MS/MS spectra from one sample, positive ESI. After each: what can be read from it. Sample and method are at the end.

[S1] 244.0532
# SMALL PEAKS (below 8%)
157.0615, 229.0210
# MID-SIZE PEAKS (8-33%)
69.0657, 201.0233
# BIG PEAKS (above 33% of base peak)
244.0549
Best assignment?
Best ion formula, uncertain: C12H10N3OS+. May be an in-source fragment. It comes off at 1125 s.

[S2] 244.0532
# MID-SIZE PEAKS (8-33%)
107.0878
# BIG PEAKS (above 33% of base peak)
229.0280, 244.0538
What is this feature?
Best ion formula, uncertain: C12H10N3OS+. May be an in-source fragment. Estimated probability 0.70. It comes off at 1137 s.

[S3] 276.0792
# SMALL PEAKS (below 8%)
130.0592 [C4H8N3O2+], 157.0398 [C9H5N2O+], 172.8705, 174.0341, 198.0578 [C9H12NO2S+ (loss of C4H2N2)], 212.0297, 245.1713, 249.2500, 259.1046
# MID-SIZE PEAKS (8-33%)
61.0098 [C2H5S+], 104.0488 [C7H6N+], 209.0493, 229.0228, 231.0604 [C12H11N2OS+ (loss of CH3NO)], 243.0406
# BIG PEAKS (above 33% of base peak)
244.0537 [C12H10N3OS+ (loss of CH4O)], 276.0791 [precursor]
Best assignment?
Likely Collismycin A, COc1cc(-c2ccccn2)nc(C=NO)c1SC (C13H13N3O2S, [M+H]+). A better scan would help confirm this. Estimated probability 0.74. It comes off at 1181 s.
Ranked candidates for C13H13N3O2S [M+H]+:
- Collismycin A, COc1cc(-c2ccccn2)nc(C=NO)c1SC, p=74%
- not listed, p=26%

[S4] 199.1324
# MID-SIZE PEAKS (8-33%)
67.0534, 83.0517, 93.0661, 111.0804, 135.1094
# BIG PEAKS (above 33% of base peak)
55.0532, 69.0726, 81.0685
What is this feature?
Ion C11H19O3+, likely [M+H]+ of C11H18O3; structure open. Some main peaks are unassigned, so the spectrum may be mixed. It comes off at 1120 s.

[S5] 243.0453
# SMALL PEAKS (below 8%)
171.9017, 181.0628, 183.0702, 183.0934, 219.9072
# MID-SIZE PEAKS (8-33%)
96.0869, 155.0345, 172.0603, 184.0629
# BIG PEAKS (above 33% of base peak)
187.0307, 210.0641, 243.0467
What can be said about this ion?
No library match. Formula: undetermined. It comes off at 1351 s.

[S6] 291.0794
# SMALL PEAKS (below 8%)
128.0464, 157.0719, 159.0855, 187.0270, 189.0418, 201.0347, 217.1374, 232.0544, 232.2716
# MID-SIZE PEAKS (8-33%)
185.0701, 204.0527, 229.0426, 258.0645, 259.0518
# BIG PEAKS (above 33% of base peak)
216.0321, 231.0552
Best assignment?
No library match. Formula: undetermined. Mass differences fit CH4O to 259.0518, C2H4O2 to 231.0552. It comes off at 1116 s.

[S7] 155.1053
# MID-SIZE PEAKS (8-33%)
57.0690 [C4H9+ (loss of C5H6O2)], 80.9728, 97.0647 [C6H9O+ (loss of C3H6O)]
# BIG PEAKS (above 33% of base peak)
109.1012 [C8H13+ (loss of CH2O2)]
What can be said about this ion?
Ion C9H15O2+, likely [M+H]+ of C9H14O2; structure open. A better scan would help confirm this. Estimated probability 0.71. It comes off at 1171 s.

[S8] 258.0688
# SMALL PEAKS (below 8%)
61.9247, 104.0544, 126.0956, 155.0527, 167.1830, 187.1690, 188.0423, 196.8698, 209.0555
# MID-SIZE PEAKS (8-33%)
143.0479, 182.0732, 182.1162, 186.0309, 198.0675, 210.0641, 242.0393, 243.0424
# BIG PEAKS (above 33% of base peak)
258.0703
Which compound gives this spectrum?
Ion C13H12N3OS+, likely [M+H]+ of C13H11N3OS; structure open. It comes off at 1328 s.

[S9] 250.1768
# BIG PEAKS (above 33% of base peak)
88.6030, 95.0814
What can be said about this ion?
The ion is C13H25NNaO2+. Another ion of the same compound would help confirm this. Estimated probability 0.95. It comes off at 1344 s.

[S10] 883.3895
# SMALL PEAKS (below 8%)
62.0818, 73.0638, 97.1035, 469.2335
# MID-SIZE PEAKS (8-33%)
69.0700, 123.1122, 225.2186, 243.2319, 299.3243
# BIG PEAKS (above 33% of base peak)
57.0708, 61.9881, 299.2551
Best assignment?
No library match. Formula: undetermined. By mass alone: 69.0700 C5H9+, 57.0708 C4H9+. It comes off at 1436 s.

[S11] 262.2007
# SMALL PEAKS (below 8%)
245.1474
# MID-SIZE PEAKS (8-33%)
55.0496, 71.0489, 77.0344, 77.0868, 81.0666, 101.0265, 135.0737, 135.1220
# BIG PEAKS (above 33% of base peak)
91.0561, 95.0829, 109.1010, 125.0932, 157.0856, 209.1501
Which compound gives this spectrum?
Best ion formula, uncertain: C13H28NO4+. Another ion of the same compound would help confirm this. Some main peaks are unassigned, so the spectrum may be mixed. It comes off at 1224 s.

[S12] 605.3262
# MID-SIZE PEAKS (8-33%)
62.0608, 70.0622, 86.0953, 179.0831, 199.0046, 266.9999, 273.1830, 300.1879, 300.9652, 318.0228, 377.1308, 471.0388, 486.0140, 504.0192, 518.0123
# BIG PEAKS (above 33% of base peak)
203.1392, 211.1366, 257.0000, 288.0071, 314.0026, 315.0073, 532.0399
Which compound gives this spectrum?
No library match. Formula: undetermined. By mass alone: 86.0953 C5H12N+, 62.0608 C2H8NO+. Commonly read as 86.0953 (leucine or isoleucine immonium), though other structures fit. It comes off at 1035 s.

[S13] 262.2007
# SMALL PEAKS (below 8%)
87.0782
# MID-SIZE PEAKS (8-33%)
69.0675, 95.0901, 109.1024 [C8H13+], 111.0776, 155.1033, 167.0992
# BIG PEAKS (above 33% of base peak)
67.0545 [C5H7+], 81.0336 [C5H5O+], 209.1587
What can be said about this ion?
Best ion formula, uncertain: C13H28NO4+. Estimated probability 0.58. It comes off at 1189 s.
Ranked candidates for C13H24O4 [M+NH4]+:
- Brassylic acid, O=C(O)CCCCCCCCCCCC(=O)O, p=29%
- not listed, p=71%

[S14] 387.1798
# SMALL PEAKS (below 8%)
79.0505, 81.0666, 85.0218, 107.0510, 111.0456 [C6H7O2+], 147.0632
# MID-SIZE PEAKS (8-33%)
69.0355, 93.0699 [C7H9+]
# BIG PEAKS (above 33% of base peak)
105.0691 [C8H9+], 121.0639 [C8H9O+]
What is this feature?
Ion C22H27O6+, likely [M+H]+ of C22H26O6; structure open. Estimated probability 0.71. It comes off at 1444 s.
Ranked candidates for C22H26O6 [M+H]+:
- Cc1ccc(C2OC3COC(c4ccc(C)cc4)OC3C(C(O)CO)O2)cc1, p=34%
- Cc1ccccc1C1(C)OC2COC(c3ccccc3)OC2C(C(O)CO)O1, p=11%
- Cc1ccc(C2OCC(C(O)C(O)C3COC(c4ccc(C)cc4)O3)O2)cc1, p=6%
- CC1(c2ccccc2)OC2COC(C)(c3ccccc3)OC2C(C(O)CO)O1, p=5%
- Cc1ccc(C2OCC(C3OC(c4ccc(C)cc4)OC3C(O)CO)O2)cc1, p=4%
- not listed, p=40%

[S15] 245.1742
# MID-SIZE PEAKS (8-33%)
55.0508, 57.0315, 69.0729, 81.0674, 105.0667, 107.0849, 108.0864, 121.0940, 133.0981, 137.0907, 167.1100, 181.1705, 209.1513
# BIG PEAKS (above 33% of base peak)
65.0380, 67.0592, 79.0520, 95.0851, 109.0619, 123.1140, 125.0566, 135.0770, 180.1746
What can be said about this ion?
The ion is C13H25O4+. A better scan would help confirm this. Some main peaks are unassigned, so the spectrum may be mixed. It comes off at 1217 s.

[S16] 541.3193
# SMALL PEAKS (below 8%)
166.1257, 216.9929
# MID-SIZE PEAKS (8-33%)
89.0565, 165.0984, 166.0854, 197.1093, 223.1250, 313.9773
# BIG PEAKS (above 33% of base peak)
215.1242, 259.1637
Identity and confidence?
Best ion formula, uncertain: C25H49O12+. A better scan would help confirm this. Some main peaks are unassigned, so the spectrum may be mixed. It comes off at 1108 s.

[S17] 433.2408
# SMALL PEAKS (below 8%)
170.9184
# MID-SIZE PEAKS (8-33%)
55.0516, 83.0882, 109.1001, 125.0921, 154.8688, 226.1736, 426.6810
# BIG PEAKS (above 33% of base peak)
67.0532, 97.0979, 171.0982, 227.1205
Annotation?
Best ion formula, uncertain: C21H37O9+. A better scan would help confirm this. Some main peaks are unassigned, so the spectrum may be mixed. It comes off at 1324 s.

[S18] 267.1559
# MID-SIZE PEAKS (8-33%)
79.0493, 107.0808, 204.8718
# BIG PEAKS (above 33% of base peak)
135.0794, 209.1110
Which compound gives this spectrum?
Best ion formula, uncertain: C13H24NaO4+. Another ion of the same compound would help confirm this. Some main peaks are unassigned, so the spectrum may be mixed. It comes off at 1220 s.

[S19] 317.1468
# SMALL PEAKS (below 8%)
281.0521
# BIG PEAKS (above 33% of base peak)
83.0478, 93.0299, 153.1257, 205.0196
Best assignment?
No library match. Formula candidates: C10H26N2O7P+, score 0.12. It comes off at 1389 s.

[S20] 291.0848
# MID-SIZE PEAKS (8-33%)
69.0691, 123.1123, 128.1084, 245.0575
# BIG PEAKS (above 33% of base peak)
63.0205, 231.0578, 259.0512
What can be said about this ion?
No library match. Formula: undetermined. By mass alone: 128.1084 C7H14NO+, 69.0691 C5H9+. It comes off at 1106 s.

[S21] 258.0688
# SMALL PEAKS (below 8%)
69.0675
# MID-SIZE PEAKS (8-33%)
83.0792, 162.1257, 171.0489, 182.0664, 188.0303, 215.0437, 215.9650, 231.0431
# BIG PEAKS (above 33% of base peak)
198.0627, 210.0643 [C12H8N3O+ (loss of CH4S)], 243.0435, 258.0682 [precursor]
Which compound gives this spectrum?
Best ion formula, uncertain: C13H12N3OS+. Another ion of the same compound would help confirm this. Estimated probability 0.57. It comes off at 1446 s.

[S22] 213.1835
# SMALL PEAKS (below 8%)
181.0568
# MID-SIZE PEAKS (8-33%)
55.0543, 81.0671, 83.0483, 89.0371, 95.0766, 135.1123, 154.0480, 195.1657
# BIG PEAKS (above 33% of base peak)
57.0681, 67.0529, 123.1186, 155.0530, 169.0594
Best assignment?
The ion is C13H25O2+. A better scan would help confirm this. Some main peaks are unassigned, so the spectrum may be mixed. It comes off at 1348 s.

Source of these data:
Organism: Streptomyces sp.
MS platform: 6530A Q-TOF LC/MS
Latitude and longitude as deposited: 26.59 N, 102.03 W
Project: Mexican Actinobacterial Isolates
